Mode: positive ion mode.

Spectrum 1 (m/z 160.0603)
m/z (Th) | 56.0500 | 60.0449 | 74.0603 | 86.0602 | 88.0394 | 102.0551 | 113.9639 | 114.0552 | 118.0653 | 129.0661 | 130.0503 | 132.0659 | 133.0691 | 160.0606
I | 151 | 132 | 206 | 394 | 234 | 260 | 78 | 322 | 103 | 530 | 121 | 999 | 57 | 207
annotation | C3H6N+ | C2H6NO+ | C3H8NO+ (C3H2O3 lost) | C4H8NO+ (C2H2O3 lost) | C3H6NO2+ (C3H4O2 lost) | C4H8NO2+ (C2H2O2 lost) | - | C5H8NO2+ (CH2O2 lost) | - | - | C5H8NO3+ (CH2O lost) | C5H10NO3+ (CO lost) | - | C6H10NO4+ (precursor)
Ion formula C6H10NO4+; adduct and structure open. Estimated probability 0.98. Retention 1.1 min.
Structure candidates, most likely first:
0.26 N-(2-hydroxyethyl)iminodiacetic acid, O=C(O)CN(CCO)CC(=O)O as [M+H-H2O]+
0.05 2-(2-oxomorpholin-4-yl)acetic acid, O=C(O)CN1CCOC(=O)C1 as [M+H]+
0.69 not listed

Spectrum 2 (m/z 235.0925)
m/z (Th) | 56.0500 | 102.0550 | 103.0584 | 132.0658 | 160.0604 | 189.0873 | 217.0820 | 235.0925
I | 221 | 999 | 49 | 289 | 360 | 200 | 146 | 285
annotation | C3H6N+ | C4H8NO2+ (piece *CCNCC(=O)O) | - | C5H10NO3+ | C6H10NO4+ (piece *CCN(CC(=O)O)CC(=O)O) | C7H13N2O4+ (CH2O2 lost) | C8H13N2O5+ (H2O lost) | C8H15N2O6+ (precursor)
[M+H]+ of C8H14N2O6, probably Ethylenediaminetriacetic acid, O=C(O)CNCCN(CC(=O)O)CC(=O)O. Estimated probability 0.71. Retention 1.0 min.
Structure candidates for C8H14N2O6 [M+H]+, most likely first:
0.71 Ethylenediaminetriacetic acid, O=C(O)CNCCN(CC(=O)O)CC(=O)O
0.29 not listed

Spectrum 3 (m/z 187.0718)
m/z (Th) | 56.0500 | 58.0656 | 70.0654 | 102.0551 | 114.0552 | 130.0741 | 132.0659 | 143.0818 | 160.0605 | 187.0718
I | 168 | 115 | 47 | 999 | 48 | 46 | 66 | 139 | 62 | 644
annotation | C3H6N+ | C3H8N+ | C4H8N+ | C4H8NO2+ (C3H3NO2 lost) | C5H8NO2+ (C2H3NO2 lost) | - | C5H10NO3+ (C2HNO lost) | C6H11N2O2+ (CO2 lost) | C6H10NO4+ (HCN lost) | C7H11N2O4+ (precursor)
Ion formula probably C7H11N2O4+. Estimated probability 0.60. Retention 0.8 min.
Structure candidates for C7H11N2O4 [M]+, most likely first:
0.11 O=C(O)C[N+]1(CC(=O)O)C=NCC1
0.89 not listed

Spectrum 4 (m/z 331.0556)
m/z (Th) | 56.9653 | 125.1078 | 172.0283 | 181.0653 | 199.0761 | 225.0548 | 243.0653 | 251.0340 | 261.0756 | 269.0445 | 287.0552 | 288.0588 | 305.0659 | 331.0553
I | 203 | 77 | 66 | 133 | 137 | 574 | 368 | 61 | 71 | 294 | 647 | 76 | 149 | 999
Tentative formulas, best first: C9H12N6O6P+, score 0.19. Small ions: 125.1078 C7H13N2+. Retention 0.8 min.

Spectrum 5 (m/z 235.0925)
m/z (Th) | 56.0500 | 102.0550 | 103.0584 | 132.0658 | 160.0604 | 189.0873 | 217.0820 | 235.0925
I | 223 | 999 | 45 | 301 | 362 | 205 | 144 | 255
annotation | C3H6N+ | C4H8NO2+ (piece *CCNCC(=O)O) | - | C5H10NO3+ | C6H10NO4+ (piece *CCN(CC(=O)O)CC(=O)O) | C7H13N2O4+ (CH2O2 lost) | C8H13N2O5+ (H2O lost) | C8H15N2O6+ (precursor)
[M+H]+ of C8H14N2O6, probably Ethylenediaminetriacetic acid, O=C(O)CNCCN(CC(=O)O)CC(=O)O. Estimated probability 0.71. Retention 0.5 min.
Structure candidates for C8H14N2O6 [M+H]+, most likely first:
0.71 Ethylenediaminetriacetic acid, O=C(O)CNCCN(CC(=O)O)CC(=O)O
0.29 not listed

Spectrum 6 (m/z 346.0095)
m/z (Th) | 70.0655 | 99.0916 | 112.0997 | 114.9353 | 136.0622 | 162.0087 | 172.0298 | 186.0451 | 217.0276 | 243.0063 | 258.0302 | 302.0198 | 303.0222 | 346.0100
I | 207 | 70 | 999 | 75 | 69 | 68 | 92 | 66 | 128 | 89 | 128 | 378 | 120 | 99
Mass differences fit CO2 to 302.0198. Small ions: 136.0622 C5H6N5+, 99.0916 C5H11N2+, 70.0655 C4H8N+. Retention 0.1 min.

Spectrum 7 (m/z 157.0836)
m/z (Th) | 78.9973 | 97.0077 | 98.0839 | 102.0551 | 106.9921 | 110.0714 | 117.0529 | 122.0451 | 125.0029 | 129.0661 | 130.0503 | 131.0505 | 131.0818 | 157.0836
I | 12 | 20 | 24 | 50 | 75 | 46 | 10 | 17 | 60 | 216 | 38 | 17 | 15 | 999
Ion formula probably C6H14NaO3+. This scan alone may not settle the call. Retention 0.6 min.

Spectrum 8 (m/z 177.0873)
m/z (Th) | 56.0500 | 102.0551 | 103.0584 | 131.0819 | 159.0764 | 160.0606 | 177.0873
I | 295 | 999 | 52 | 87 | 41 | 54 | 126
annotation | C3H6N+ | C4H8NO2+ (piece *CCNCC(=O)O) | - | C5H11N2O2+ (CH2O2 lost) | C6H11N2O3+ (H2O lost) | C6H10NO4+ (NH3 lost) | C6H13N2O4+ (precursor)
[M+H]+ of C6H12N2O4, probably Ethylenediaminediacetic acid, O=C(O)CNCCNCC(=O)O. Estimated probability 0.72. Retention 1.2 min.
Structure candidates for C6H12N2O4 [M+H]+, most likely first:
0.72 Ethylenediaminediacetic acid, O=C(O)CNCCNCC(=O)O
0.11 2-[2-aminoethyl(carboxymethyl)amino]acetic acid, NCCN(CC(=O)O)CC(=O)O
0.17 not listed

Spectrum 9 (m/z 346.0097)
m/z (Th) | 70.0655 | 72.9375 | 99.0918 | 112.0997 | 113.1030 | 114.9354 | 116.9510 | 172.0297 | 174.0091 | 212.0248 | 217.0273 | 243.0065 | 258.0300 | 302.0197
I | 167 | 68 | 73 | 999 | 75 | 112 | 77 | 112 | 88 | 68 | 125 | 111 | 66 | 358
Mass differences fit CO2 to 302.0197. Small ions: 99.0918 C5H11N2+, 70.0655 C4H8N+. Retention 0.8 min.

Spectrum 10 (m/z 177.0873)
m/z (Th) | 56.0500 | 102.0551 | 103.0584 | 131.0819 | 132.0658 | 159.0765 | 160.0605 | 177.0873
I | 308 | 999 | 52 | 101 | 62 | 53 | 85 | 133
annotation | C3H6N+ | C4H8NO2+ (piece *CCNCC(=O)O) | - | C5H11N2O2+ (CH2O2 lost) | C5H10NO3+ (CH3NO lost) | C6H11N2O3+ (H2O lost) | C6H10NO4+ (NH3 lost) | C6H13N2O4+ (precursor)
[M+H]+ of C6H12N2O4, probably Ethylenediaminediacetic acid, O=C(O)CNCCNCC(=O)O. Likely class: Carboxylic acids and derivatives. Estimated probability 0.72. Retention 1.0 min.
Structure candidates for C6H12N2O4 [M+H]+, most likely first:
0.72 Ethylenediaminediacetic acid, O=C(O)CNCCNCC(=O)O
0.11 2-[2-aminoethyl(carboxymethyl)amino]acetic acid, NCCN(CC(=O)O)CC(=O)O
0.17 not listed

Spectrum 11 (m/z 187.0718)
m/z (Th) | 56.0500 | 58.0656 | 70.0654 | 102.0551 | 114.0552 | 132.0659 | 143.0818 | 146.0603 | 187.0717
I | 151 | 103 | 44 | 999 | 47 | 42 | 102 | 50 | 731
annotation | C3H6N+ | C3H8N+ | C4H8N+ | C4H8NO2+ (C3H3NO2 lost) | C5H8NO2+ (C2H3NO2 lost) | C5H10NO3+ (C2HNO lost) | C6H11N2O2+ (CO2 lost) | - | C7H11N2O4+ (precursor)
Ion formula probably C7H11N2O4+. Estimated probability 0.60. Retention 1.2 min.
Structure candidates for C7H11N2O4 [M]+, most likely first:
0.11 O=C(O)C[N+]1(CC(=O)O)C=NCC1
0.89 not listed

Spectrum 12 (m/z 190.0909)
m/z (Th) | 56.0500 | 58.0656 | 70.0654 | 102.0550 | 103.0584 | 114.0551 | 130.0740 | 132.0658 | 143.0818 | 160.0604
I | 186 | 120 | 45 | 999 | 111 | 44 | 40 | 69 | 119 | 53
Tentatively 2-[3-(carboxymethyl)imidazolidin-1-yl]acetic acid, O=C(O)CN1CCN(CC(=O)O)C1 (C7H12N2O4, [M+H]+). What was isolated is the M+1 isotope of that ion. Estimated probability 0.55. Retention 0.8 min.

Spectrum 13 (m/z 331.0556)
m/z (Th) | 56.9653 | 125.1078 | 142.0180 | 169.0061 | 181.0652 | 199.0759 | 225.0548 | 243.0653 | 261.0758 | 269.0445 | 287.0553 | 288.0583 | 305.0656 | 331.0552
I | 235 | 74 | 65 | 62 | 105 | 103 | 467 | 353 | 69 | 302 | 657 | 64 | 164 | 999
Tentative formulas, best first: C9H12N6O6P+, score 0.12. Small ions: 125.1078 C7H13N2+. Retention 1.0 min.

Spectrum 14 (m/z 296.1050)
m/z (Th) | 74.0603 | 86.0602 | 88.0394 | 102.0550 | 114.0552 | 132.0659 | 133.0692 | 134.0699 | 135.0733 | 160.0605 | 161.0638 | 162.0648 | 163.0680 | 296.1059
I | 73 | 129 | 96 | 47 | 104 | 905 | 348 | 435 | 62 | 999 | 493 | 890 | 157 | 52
Small ions: 132.0659 C5H10NO3+, 114.0552 C5H8NO2+, 88.0394 C3H6NO2+, 86.0602 C4H8NO+, 74.0603 C3H8NO+. Retention 0.6 min.

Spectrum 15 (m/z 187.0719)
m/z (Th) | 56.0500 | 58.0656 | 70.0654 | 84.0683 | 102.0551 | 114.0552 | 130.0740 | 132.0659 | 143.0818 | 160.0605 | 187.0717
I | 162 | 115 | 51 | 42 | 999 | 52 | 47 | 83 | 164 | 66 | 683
annotation | C3H6N+ | C3H8N+ | C4H8N+ | - | C4H8NO2+ (C3H3NO2 lost) | C5H8NO2+ (C2H3NO2 lost) | - | C5H10NO3+ (C2HNO lost) | C6H11N2O2+ (CO2 lost) | C6H10NO4+ (HCN lost) | C7H11N2O4+ (precursor)
Ion formula probably C7H11N2O4+. Estimated probability 0.60. Retention 0.6 min.
Structure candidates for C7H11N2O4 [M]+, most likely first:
0.11 O=C(O)C[N+]1(CC(=O)O)C=NCC1
0.89 not listed

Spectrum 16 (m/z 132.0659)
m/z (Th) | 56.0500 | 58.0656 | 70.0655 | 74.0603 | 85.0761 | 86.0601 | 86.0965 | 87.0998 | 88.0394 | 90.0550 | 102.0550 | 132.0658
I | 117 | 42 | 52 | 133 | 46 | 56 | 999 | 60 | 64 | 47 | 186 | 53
Ion formula probably C5H10NO3+. Much of the strong signal is not assigned to this ion. Retention 0.9 min.

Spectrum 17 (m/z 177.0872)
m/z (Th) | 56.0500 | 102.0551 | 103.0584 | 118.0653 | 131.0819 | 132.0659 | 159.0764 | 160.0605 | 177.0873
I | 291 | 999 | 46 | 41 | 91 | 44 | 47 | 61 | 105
annotation | C3H6N+ | C4H8NO2+ (piece *CCNCC(=O)O) | - | - | C5H11N2O2+ (CH2O2 lost) | C5H10NO3+ (CH3NO lost) | C6H11N2O3+ (H2O lost) | C6H10NO4+ (NH3 lost) | C6H13N2O4+ (precursor)
[M+H]+ of C6H12N2O4, probably Ethylenediaminediacetic acid, O=C(O)CNCCNCC(=O)O. Estimated probability 0.72. Retention 0.8 min.
Structure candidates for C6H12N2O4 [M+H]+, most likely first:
0.72 Ethylenediaminediacetic acid, O=C(O)CNCCNCC(=O)O
0.11 2-[2-aminoethyl(carboxymethyl)amino]acetic acid, NCCN(CC(=O)O)CC(=O)O
0.17 not listed

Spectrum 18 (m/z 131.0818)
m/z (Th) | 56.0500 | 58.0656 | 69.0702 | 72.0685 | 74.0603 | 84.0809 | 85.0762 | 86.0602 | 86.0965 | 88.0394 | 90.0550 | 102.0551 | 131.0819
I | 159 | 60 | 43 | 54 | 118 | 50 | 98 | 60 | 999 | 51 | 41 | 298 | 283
Likely formula C5H10N2O2 ([M+H]+, ion C5H11N2O2+). Much of the strong signal is not assigned to this ion. Retention 0.9 min.

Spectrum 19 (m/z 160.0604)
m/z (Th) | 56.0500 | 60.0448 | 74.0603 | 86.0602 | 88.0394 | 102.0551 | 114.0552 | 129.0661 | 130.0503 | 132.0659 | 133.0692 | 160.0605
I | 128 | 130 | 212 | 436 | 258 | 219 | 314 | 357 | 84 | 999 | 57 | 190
annotation | C3H6N+ | C2H6NO+ | C3H8NO+ (C3H2O3 lost) | C4H8NO+ (C2H2O3 lost) | C3H6NO2+ (C3H4O2 lost) | C4H8NO2+ (C2H2O2 lost) | C5H8NO2+ (CH2O2 lost) | - | C5H8NO3+ (CH2O lost) | C5H10NO3+ (CO lost) | - | C6H10NO4+ (precursor)
Ion formula C6H10NO4+; adduct and structure open. Estimated probability 0.98. Retention 0.7 min.
Structure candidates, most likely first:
0.26 N-(2-hydroxyethyl)iminodiacetic acid, O=C(O)CN(CCO)CC(=O)O as [M+H-H2O]+
0.05 2-(2-oxomorpholin-4-yl)acetic acid, O=C(O)CN1CCOC(=O)C1 as [M+H]+
0.69 not listed

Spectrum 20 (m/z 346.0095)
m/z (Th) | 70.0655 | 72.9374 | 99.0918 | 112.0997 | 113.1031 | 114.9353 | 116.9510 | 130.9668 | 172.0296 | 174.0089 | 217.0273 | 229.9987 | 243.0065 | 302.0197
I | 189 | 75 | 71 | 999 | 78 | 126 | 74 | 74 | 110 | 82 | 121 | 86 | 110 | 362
Mass differences fit CO2 to 302.0197. Small ions: 99.0918 C5H11N2+, 70.0655 C4H8N+. Retention 0.9 min.

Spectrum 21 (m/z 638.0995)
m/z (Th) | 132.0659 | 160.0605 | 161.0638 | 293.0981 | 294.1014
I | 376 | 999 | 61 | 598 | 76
Small ions: 160.0605 C6H10NO4+, 132.0659 C5H10NO3+. Retention 0.9 min.

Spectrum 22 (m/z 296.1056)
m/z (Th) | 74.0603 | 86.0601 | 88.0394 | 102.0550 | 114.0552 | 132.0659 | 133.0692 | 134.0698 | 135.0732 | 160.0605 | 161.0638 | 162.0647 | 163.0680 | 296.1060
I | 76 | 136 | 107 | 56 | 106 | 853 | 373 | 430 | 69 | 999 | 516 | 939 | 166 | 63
Small ions: 132.0659 C5H10NO3+, 114.0552 C5H8NO2+, 102.0550 C4H8NO2+, 88.0394 C3H6NO2+, 86.0601 C4H8NO+, 74.0603 C3H8NO+. Retention 0.8 min.

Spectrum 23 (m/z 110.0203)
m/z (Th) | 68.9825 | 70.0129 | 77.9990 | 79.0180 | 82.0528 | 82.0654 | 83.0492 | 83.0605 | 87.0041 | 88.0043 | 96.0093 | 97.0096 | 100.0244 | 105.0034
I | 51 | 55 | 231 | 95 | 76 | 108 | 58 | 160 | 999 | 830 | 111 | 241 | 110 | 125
Probably not a sample metabolite as such: magnesium adduct ion, MgC2H4N3O+. Estimated probability 0.91. Retention 1.3 min.

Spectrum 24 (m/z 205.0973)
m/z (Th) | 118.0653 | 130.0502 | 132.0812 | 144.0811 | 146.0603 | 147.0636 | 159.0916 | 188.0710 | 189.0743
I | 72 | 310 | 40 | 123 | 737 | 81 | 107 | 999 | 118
annotation | C8H8N+ (piece *c1c[nH]c2ccccc12) | - | C9H10N+ (piece *Cc1c[nH]c2ccccc12) | C10H10N+ (CH3NO2 lost) | C9H8NO+ (C2H5NO lost) | - | C10H11N2+ tryptophan immonium | C11H10NO2+ (NH3 lost) | -
[M+H]+ of C11H12N2O2, probably Tryptophan, NC(Cc1c[nH]c2ccccc12)C(=O)O. Estimated probability 0.82. Retention 1.2 min.
Structure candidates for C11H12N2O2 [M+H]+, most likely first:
0.82 Tryptophan, NC(Cc1c[nH]c2ccccc12)C(=O)O
0.18 not listed

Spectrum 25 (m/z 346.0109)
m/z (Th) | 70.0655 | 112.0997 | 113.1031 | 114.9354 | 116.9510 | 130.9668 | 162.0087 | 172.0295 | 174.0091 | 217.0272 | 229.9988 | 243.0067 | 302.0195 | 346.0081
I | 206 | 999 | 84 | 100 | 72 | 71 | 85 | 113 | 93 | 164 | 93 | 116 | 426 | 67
Small ions: 70.0655 C4H8N+. Retention 0.6 min.

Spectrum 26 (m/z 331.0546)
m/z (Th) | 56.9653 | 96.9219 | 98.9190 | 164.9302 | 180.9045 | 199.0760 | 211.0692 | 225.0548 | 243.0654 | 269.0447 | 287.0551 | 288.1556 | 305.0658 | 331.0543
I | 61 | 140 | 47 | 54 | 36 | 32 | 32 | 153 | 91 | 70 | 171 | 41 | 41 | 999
Unassigned. Retention 0.3 min.

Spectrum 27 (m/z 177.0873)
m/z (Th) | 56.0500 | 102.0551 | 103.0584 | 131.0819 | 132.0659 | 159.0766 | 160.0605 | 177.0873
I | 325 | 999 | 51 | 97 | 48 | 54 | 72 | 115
annotation | C3H6N+ | C4H8NO2+ (piece *CCNCC(=O)O) | - | C5H11N2O2+ (CH2O2 lost) | C5H10NO3+ (CH3NO lost) | C6H11N2O3+ (H2O lost) | C6H10NO4+ (NH3 lost) | C6H13N2O4+ (precursor)
[M+H]+ of C6H12N2O4, probably Ethylenediaminediacetic acid, O=C(O)CNCCNCC(=O)O. Estimated probability 0.72. Retention 0.7 min.
Structure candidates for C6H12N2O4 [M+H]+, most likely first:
0.72 Ethylenediaminediacetic acid, O=C(O)CNCCNCC(=O)O
0.11 2-[2-aminoethyl(carboxymethyl)amino]acetic acid, NCCN(CC(=O)O)CC(=O)O
0.17 not listed

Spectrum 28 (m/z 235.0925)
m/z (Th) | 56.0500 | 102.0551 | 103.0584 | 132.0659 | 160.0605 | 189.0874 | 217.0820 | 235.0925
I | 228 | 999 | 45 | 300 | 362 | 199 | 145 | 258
annotation | C3H6N+ | C4H8NO2+ (piece *CCNCC(=O)O) | - | C5H10NO3+ | C6H10NO4+ (piece *CCN(CC(=O)O)CC(=O)O) | C7H13N2O4+ (CH2O2 lost) | C8H13N2O5+ (H2O lost) | C8H15N2O6+ (precursor)
[M+H]+ of C8H14N2O6, probably Ethylenediaminetriacetic acid, O=C(O)CNCCN(CC(=O)O)CC(=O)O. Likely class: Carboxylic acids and derivatives. Estimated probability 0.71. Retention 0.7 min.
Structure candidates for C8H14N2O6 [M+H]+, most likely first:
0.71 Ethylenediaminetriacetic acid, O=C(O)CNCCN(CC(=O)O)CC(=O)O
0.29 not listed

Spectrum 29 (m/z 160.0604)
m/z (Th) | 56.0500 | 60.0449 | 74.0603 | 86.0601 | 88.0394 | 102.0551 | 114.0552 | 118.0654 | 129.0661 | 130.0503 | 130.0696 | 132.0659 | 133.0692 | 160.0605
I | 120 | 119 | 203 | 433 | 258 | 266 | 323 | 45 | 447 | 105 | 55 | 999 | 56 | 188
annotation | C3H6N+ | C2H6NO+ | C3H8NO+ (C3H2O3 lost) | C4H8NO+ (C2H2O3 lost) | C3H6NO2+ (C3H4O2 lost) | C4H8NO2+ (C2H2O2 lost) | C5H8NO2+ (CH2O2 lost) | - | - | C5H8NO3+ (CH2O lost) | - | C5H10NO3+ (CO lost) | - | C6H10NO4+ (precursor)
Ion formula C6H10NO4+; adduct and structure open. Estimated probability 0.98. Retention 0.9 min.
Structure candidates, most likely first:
0.26 N-(2-hydroxyethyl)iminodiacetic acid, O=C(O)CN(CCO)CC(=O)O as [M+H-H2O]+
0.05 2-(2-oxomorpholin-4-yl)acetic acid, O=C(O)CN1CCOC(=O)C1 as [M+H]+
0.69 not listed

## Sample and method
Species: Homo sapiens
MS platform: Q Exactive
Study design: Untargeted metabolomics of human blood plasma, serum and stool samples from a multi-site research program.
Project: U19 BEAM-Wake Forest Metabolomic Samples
